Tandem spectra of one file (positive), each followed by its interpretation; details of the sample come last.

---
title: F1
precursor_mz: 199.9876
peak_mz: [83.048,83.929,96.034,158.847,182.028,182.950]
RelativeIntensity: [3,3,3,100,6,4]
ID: Likely inorganic or metal-containing ion. A better scan would help confirm this. Estimated probability 0.78. Retention 39.5 min. CE 35.

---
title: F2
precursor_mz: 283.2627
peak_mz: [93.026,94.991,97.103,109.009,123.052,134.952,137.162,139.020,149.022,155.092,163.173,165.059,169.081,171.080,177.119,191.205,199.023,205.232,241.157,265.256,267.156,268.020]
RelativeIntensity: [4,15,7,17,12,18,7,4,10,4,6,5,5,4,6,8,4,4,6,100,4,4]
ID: Ion formula probably C18H35O2+. Retention 40.1 min. CE 35.

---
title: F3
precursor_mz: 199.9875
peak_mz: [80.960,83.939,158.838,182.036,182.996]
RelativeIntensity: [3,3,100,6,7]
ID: Likely inorganic or metal-containing ion. Estimated probability 0.65. Retention 39.1 min. CE 35.

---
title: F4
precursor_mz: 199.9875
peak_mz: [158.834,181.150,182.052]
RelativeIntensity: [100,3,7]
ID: Likely inorganic or metal-containing ion. A better scan would help confirm this. Estimated probability 0.78. The spectrum may be mixed. Retention 39.6 min. CE 35.

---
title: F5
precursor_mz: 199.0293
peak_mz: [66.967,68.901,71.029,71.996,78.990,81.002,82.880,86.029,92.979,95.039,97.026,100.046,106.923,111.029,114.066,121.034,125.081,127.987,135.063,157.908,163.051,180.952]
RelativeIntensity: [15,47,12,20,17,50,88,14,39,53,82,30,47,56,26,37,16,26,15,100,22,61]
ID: No formula scored well. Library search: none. Retention 39.6 min. CE 35.

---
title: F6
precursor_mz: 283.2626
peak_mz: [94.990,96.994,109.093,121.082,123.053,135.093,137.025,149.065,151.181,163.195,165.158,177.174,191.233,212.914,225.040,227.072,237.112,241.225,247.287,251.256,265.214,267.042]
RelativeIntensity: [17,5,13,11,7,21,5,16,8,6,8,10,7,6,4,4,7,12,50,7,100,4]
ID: Ion formula probably C18H35O2+. A better scan would help confirm this. Much of the strong signal is not assigned to this ion. Retention 39.7 min. CE 35.

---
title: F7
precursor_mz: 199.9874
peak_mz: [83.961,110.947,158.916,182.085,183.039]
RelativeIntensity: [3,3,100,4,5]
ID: Likely inorganic or metal-containing ion. A better scan would help confirm this. Estimated probability 0.78. Retention 39.9 min. CE 35.

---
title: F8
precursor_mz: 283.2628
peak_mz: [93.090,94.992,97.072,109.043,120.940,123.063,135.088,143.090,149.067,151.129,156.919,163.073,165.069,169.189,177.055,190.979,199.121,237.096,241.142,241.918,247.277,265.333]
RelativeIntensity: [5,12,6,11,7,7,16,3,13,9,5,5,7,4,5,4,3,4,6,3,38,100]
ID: Ion formula probably C18H35O2+. Much of the strong signal is not assigned to this ion. Retention 40.1 min. CE 35.

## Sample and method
Instrument: LTQ-FT (Thermo Fisher Scientific)
Run details: a blank or control run
Title: LC-MS analysis of parsley
